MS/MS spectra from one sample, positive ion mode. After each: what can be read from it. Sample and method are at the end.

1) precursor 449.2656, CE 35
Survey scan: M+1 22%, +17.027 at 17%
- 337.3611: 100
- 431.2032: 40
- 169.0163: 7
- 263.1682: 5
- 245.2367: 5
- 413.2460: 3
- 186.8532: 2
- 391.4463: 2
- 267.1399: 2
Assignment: Tentative composition C22H42O7P+. This scan alone may not settle the call. Much of the strong signal is not assigned to this ion. tR 84.7 min.

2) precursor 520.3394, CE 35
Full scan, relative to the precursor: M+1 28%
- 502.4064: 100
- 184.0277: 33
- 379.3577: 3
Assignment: Tentative composition C26H51NO7P+. This scan alone may not settle the call. Much of the strong signal is not assigned to this ion. tR 84.7 min.

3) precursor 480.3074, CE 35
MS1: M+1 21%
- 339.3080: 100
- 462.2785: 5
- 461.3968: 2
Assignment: Tentative composition C23H47NO7P+. This scan alone may not settle the call. tR 84.6 min.

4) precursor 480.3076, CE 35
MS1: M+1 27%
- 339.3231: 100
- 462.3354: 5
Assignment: Tentative composition C23H47NO7P+. This scan alone may not settle the call. tR 84.6 min.

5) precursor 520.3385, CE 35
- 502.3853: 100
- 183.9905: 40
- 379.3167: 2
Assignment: Tentative composition C26H51NO7P+. This scan alone may not settle the call. Much of the strong signal is not assigned to this ion. The spectrum may be mixed. tR 84.7 min.

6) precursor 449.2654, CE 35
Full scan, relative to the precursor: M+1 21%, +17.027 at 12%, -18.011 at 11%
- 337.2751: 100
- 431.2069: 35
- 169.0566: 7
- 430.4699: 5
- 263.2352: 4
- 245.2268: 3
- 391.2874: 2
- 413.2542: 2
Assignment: Likely CCCCCC=CCC=CCCCCCCCC(=O)OCC(O)COP(=O)(O)OC or a close isomer (C22H41O7P, [M+H]+). Class: Glycerophospholipids. Estimated probability 0.75. tR 84.7 min.
Peak assignments: 337.2751 C21H37O3+ (loss of CH5O4P)
Possible structures for C22H41O7P [M+H]+ (probability): CCCCCC=CCC=CCCCCCCCC(=O)OCC(O)COP(=O)(O)OC (0.75); something else (0.25)

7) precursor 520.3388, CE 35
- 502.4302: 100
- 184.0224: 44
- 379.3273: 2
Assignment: Tentative composition C26H51NO7P+. This scan alone may not settle the call. Much of the strong signal is not assigned to this ion. The spectrum may be mixed. tR 84.6 min.

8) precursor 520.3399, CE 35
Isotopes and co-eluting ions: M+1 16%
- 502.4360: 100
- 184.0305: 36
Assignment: Tentative composition C26H51NO7P+. Much of the strong signal is not assigned to this ion. tR 84.7 min.

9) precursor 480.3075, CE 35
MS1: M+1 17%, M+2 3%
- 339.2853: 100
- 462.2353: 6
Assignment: Tentative composition C23H47NO7P+. This scan alone may not settle the call. tR 84.7 min.

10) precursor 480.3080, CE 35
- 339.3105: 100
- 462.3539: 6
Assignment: Tentative composition C23H47NO7P+. This scan alone may not settle the call. The spectrum may be mixed. tR 84.7 min.

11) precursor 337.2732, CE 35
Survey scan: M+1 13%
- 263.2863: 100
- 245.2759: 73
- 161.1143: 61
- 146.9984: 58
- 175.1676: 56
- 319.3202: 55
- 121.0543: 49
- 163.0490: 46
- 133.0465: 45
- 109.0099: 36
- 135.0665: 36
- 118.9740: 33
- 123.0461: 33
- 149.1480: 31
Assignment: Tentative composition C21H37O3+. This scan alone may not settle the call. Much of the strong signal is not assigned to this ion. tR 84.7 min.

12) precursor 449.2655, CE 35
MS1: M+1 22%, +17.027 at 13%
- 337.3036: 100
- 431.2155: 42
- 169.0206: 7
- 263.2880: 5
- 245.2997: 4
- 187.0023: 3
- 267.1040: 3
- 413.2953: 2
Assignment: Tentative composition C22H42O7P+. This scan alone may not settle the call. Much of the strong signal is not assigned to this ion. tR 84.6 min.

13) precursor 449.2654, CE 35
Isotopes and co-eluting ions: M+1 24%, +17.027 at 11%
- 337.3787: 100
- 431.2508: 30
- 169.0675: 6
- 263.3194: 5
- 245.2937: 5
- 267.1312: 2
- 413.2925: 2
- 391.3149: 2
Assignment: Tentative composition C22H42O7P+. This scan alone may not settle the call. Much of the strong signal is not assigned to this ion. tR 84.6 min.

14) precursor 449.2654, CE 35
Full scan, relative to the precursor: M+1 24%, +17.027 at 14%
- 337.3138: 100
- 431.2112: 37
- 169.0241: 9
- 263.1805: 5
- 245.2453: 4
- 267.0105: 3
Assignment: Tentative composition C22H42O7P+. This scan alone may not settle the call. Much of the strong signal is not assigned to this ion. tR 84.7 min.

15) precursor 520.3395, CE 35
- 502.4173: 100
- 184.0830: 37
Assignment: Tentative composition C26H51NO7P+. This scan alone may not settle the call. Much of the strong signal is not assigned to this ion. The spectrum may be mixed. tR 84.6 min.

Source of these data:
Listed for the study as a whole: Petroselinum crispum, blank sample
Acquired on: LTQ-FT (Thermo Fisher Scientific)
Sample: cultivar: Paramount; treatment: cultivation shelf grown, 34S labeled; organism: Petroselinum crispum; tissue: shoot
Project: LC-MS analysis of parsley
Repository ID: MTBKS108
